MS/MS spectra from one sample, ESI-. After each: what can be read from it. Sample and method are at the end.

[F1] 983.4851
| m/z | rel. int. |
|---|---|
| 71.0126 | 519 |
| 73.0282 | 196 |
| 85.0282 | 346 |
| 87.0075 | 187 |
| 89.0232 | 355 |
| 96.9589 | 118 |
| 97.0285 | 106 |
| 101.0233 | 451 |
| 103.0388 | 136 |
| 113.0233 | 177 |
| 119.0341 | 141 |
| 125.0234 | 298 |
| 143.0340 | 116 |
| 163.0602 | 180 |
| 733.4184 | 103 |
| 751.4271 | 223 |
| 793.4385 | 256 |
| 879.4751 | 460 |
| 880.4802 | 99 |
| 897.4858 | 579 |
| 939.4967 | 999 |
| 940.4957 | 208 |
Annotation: Neutral losses: CO2 to 939.4967, C3H2O3 to 897.4858. No confident formula. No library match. Energy setting: 27.5.

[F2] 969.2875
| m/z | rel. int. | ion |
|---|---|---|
| 71.0123 | 15 |  |
| 99.0440 | 72 |  |
| 101.0231 | 23 |  |
| 113.0232 | 12 |  |
| 125.0232 | 32 |  |
| 151.0028 | 13 |  |
| 227.0340 | 11 |  |
| 243.0295 | 48 | C13H7O5- |
| 254.0218 | 14 |  |
| 255.0296 | 131 |  |
| 256.0329 | 10 |  |
| 271.0247 | 312 |  |
| 272.0291 | 27 |  |
| 299.0199 | 22 |  |
| 300.0275 | 813 | C15H8O7-• |
| 301.0309 | 67 |  |
| 303.1446 | 10 |  |
| 315.0510 | 999 | C16H11O7- |
| 316.0546 | 83 |  |
| 405.1768 | 25 |  |
| 519.1149 | 67 | C24H23O13- |
| 520.1183 | 11 |  |
Annotation: Best ion formula, uncertain: C43H53O25-. Confidence 0.79. Energy setting: 27.5.

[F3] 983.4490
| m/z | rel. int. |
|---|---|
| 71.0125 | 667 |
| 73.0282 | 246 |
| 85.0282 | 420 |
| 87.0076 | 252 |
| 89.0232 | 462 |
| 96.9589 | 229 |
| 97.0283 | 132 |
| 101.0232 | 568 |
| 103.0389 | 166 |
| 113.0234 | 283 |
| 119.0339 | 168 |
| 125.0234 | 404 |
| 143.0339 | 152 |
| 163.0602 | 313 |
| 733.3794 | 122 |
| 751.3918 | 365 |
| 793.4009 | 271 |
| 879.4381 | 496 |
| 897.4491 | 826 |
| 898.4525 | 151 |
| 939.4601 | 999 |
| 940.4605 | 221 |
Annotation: Neutral losses: CO2 to 939.4601, C3H2O3 to 897.4491. No confident formula. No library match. Energy setting: 27.5.

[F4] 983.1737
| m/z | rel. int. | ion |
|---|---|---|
| 107.0127 | 17 |  |
| 109.0284 | 13 |  |
| 121.0284 | 12 |  |
| 151.0028 | 69 |  |
| 163.0030 | 15 |  |
| 178.9979 | 39 |  |
| 211.0393 | 12 |  |
| 227.0348 | 19 |  |
| 243.0294 | 65 | C13H7O5- |
| 254.0227 | 13 |  |
| 255.0296 | 177 |  |
| 256.0338 | 15 |  |
| 271.0248 | 351 |  |
| 272.0295 | 26 |  |
| 299.0192 | 26 |  |
| 300.0275 | 772 | C15H8O7-• |
| 301.0345 | 292 | C15H9O7- |
| 302.0380 | 18 |  |
| 463.0889 | 25 |  |
| 505.0989 | 999 | C23H21O13- |
| 506.1019 | 130 |  |
| 623.1613 | 15 |  |
Annotation: Best ion formula, uncertain: C44H39O26-. Class: Flavonoids. Confidence 0.83. Energy setting: 27.5.

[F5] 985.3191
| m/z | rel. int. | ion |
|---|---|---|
| 137.0959 | 33 |  |
| 151.0029 | 16 |  |
| 155.1069 | 393 | C9H15O2- |
| 156.1104 | 11 |  |
| 199.0390 | 11 |  |
| 199.0970 | 551 | C10H15O4- |
| 200.1012 | 23 |  |
| 227.0342 | 23 |  |
| 241.1086 | 12 |  |
| 243.0298 | 32 |  |
| 255.0294 | 43 |  |
| 271.0249 | 400 |  |
| 272.0280 | 28 |  |
| 285.0404 | 14 |  |
| 299.0197 | 582 |  |
| 300.0271 | 303 | C15H8O7-• |
| 301.0312 | 36 |  |
| 314.0433 | 171 | C16H10O7-• |
| 315.0507 | 123 | C16H11O7- |
| 361.1506 | 82 | C16H25O9- |
| 623.1617 | 999 | C28H31O16- |
| 624.1652 | 138 |  |
Annotation: Best ion formula, uncertain: C44H57O25-. Confidence 0.58. Energy setting: 27.5.

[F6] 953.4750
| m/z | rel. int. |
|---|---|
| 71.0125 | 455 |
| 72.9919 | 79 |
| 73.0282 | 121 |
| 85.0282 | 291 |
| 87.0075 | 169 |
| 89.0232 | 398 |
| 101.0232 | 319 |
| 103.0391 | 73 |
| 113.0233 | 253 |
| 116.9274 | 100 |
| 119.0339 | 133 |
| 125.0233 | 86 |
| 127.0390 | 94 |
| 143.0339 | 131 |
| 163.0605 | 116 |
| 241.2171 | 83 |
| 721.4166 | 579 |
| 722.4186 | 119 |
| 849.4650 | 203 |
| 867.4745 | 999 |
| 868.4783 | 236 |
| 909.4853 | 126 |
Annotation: Neutral losses: CO2 to 909.4853, C3H2O3 to 867.4745. No confident formula. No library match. Energy setting: 27.5.

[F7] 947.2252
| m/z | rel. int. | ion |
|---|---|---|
| 93.0334 | 205 |  |
| 109.0284 | 185 |  |
| 123.0440 | 169 |  |
| 125.0234 | 868 | C6H5O3- |
| 135.0441 | 381 | C8H7O2- |
| 137.0235 | 258 | C7H5O3- |
| 149.0237 | 122 | C8H5O3- |
| 151.0393 | 206 | C8H7O3- |
| 173.0448 | 548 | C7H9O5- |
| 175.0391 | 134 | C10H7O3- |
| 177.0186 | 999 | C9H5O4- |
| 179.0342 | 380 | C9H7O4- |
| 191.0553 | 435 | C7H11O6- |
| 205.0504 | 101 | C11H9O4- |
| 245.0816 | 160 | C14H13O4- |
| 255.0297 | 129 |  |
| 289.0717 | 564 | C15H13O6- |
| 303.0517 | 99 | C15H11O7- |
| 353.0878 | 450 | C16H17O9- |
| 407.0771 | 727 | C22H15O8- |
| 425.0879 | 849 | C22H17O9- |
| 593.1296 | 498 | C30H25O13- |
Annotation: Best ion formula, uncertain: C46H43O22-. Confidence 0.83. Energy setting: 27.5.

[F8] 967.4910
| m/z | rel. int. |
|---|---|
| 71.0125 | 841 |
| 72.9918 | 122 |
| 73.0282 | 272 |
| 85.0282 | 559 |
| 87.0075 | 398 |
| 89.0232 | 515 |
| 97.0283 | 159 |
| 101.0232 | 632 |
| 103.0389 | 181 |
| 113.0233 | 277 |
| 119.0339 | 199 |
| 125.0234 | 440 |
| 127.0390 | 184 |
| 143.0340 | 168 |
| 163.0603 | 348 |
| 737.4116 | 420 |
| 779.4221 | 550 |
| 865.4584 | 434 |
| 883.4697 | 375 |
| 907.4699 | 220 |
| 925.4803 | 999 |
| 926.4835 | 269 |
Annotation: Neutral losses: C2H2O to 925.4803, C2H4O2 to 907.4699. No confident formula. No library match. Energy setting: 27.5.

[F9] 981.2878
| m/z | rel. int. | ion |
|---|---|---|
| 151.0027 | 13 |  |
| 243.0295 | 43 | C13H7O5- |
| 254.0216 | 14 |  |
| 255.0297 | 126 |  |
| 271.0247 | 265 |  |
| 272.0296 | 30 |  |
| 299.0198 | 19 |  |
| 300.0273 | 865 | C15H8O7-• |
| 301.0309 | 66 |  |
| 315.0510 | 999 | C16H11O7- |
| 316.0544 | 78 |  |
| 519.1143 | 73 | C24H23O13- |
Annotation: C44H53O25-; most likely C42H50O23 as [M+CH3COO]-. No structure assigned. Class: Flavonoids. Confidence 0.76. Energy setting: 27.5.

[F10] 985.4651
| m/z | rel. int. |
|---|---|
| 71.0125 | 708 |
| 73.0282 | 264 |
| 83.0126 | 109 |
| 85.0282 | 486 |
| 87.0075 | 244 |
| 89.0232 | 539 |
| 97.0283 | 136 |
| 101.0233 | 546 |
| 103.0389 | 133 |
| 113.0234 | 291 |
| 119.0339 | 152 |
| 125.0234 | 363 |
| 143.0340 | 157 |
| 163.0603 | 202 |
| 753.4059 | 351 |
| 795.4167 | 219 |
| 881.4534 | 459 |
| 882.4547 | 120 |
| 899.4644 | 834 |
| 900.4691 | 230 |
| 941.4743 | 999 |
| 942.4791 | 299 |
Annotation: C48H73O21-; most likely C48H74O21 as [M-H]-. No structure assigned. Energy setting: 27.5.

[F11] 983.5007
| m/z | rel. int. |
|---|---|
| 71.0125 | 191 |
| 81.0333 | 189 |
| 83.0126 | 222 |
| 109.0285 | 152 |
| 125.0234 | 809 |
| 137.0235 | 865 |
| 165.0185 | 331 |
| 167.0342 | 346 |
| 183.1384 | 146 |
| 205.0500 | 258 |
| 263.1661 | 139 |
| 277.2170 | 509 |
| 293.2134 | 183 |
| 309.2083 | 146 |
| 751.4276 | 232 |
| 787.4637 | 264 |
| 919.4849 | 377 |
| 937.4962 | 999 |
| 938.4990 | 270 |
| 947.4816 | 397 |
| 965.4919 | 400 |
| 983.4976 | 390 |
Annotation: Neutral losses: H2O to 965.4919, 2 H2O to 947.4816, CH2O2 to 937.4962, CH2O2 + H2O to 919.4849. No confident formula. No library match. Energy setting: 27.5.

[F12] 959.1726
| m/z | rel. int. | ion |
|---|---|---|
| 139.0027 | 61 |  |
| 151.0027 | 114 |  |
| 178.9978 | 136 |  |
| 203.0340 | 53 | C11H7O4- |
| 243.0301 | 104 | C13H7O5- |
| 255.0314 | 90 |  |
| 271.0247 | 211 |  |
| 287.0199 | 350 |  |
| 288.0255 | 56 |  |
| 299.0185 | 59 |  |
| 300.0276 | 163 | C15H8O7-• |
| 301.0346 | 117 | C15H9O7- |
| 315.0147 | 565 |  |
| 316.0210 | 170 |  |
| 317.0307 | 110 | C15H9O8- |
| 332.0173 | 183 | C15H8O9-• |
| 333.0240 | 58 | C15H9O9- |
| 463.0877 | 217 | C21H19O12- |
| 479.0836 | 396 | C21H19O13- |
| 495.0778 | 999 | C21H19O14- |
| 496.0818 | 76 |  |
| 593.1519 | 80 | C27H29O15- |
Annotation: Best ion formula, uncertain: C42H39O26-. Confidence 0.82. Energy setting: 27.5.

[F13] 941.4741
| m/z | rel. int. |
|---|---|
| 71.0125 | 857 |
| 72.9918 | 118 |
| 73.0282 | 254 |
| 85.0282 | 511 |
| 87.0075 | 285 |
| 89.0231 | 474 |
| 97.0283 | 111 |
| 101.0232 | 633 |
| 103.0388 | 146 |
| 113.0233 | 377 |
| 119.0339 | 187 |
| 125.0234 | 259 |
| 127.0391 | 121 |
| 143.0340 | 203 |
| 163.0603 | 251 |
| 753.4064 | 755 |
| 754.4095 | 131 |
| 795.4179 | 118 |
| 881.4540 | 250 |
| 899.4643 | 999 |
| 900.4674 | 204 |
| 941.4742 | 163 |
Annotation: The ion is C47H73O19-. Energy setting: 27.5.

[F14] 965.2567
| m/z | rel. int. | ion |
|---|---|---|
| 108.0206 | 13 |  |
| 148.0159 | 11 |  |
| 151.0027 | 32 |  |
| 178.9978 | 24 |  |
| 226.0268 | 13 |  |
| 227.0345 | 14 |  |
| 243.0296 | 84 | C13H7O5- |
| 254.0222 | 18 |  |
| 255.0297 | 205 |  |
| 256.0331 | 12 |  |
| 271.0247 | 469 |  |
| 272.0295 | 42 |  |
| 299.0198 | 16 |  |
| 300.0274 | 999 | C15H8O7-• |
| 301.0323 | 103 |  |
| 609.1461 | 851 | C27H29O16- |
| 610.1496 | 132 |  |
Annotation: Best ion formula, uncertain: C43H49O25-. Confidence 0.73. Energy setting: 27.5.

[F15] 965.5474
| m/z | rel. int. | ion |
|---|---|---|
| 71.0125 | 145 |  |
| 85.0283 | 42 |  |
| 87.0074 | 34 |  |
| 89.0231 | 135 |  |
| 101.0232 | 102 |  |
| 111.0803 | 81 |  |
| 113.0233 | 71 |  |
| 119.0338 | 30 |  |
| 125.0233 | 41 |  |
| 143.0340 | 30 |  |
| 179.0553 | 50 | C6H11O6- |
| 195.1384 | 132 | C12H19O2- |
| 223.1338 | 54 | C13H19O3- |
| 275.2018 | 50 | C18H27O2- |
| 291.1965 | 873 | C18H27O3- |
| 292.2001 | 82 |  |
| 293.2122 | 999 | C18H29O3- |
| 294.2155 | 89 |  |
| 397.1351 | 326 | C15H25O12- |
| 415.1459 | 121 | C15H27O13- |
| 671.3299 | 31 |  |
| 689.3409 | 71 | C33H53O15- |
Annotation: Best ion formula, uncertain: C51H81O17-. Confidence 0.77. Energy setting: 27.5.

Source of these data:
Study organism: Dioscorea bulbifera
Mass spectrometer: Q Exactive
Dataset: Reference metabolome of Dioscorea bulbifera, several tissues, redundant spectra removed
